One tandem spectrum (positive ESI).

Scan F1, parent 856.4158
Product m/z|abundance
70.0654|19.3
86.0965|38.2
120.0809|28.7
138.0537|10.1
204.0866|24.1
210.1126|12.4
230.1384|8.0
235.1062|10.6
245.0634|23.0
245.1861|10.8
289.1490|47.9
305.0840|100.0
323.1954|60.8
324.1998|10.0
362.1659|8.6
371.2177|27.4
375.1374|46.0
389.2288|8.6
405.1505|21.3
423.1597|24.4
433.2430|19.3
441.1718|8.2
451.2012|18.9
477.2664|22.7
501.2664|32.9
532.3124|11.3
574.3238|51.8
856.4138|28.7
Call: Precursor loses C12H20O10 to 532.3124. By mass alone: 120.0809 C8H10N+, 86.0965 C5H12N+, 70.0654 C4H8N+. Often a marker: 120.0809 (phenylalanine immonium), 86.0965 (leucine or isoleucine immonium), 70.0654 (proline immonium); isomers are possible. No formula scored well. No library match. RT 141 s.

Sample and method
Species: Homo sapiens
MS platform: Q Exactive
Study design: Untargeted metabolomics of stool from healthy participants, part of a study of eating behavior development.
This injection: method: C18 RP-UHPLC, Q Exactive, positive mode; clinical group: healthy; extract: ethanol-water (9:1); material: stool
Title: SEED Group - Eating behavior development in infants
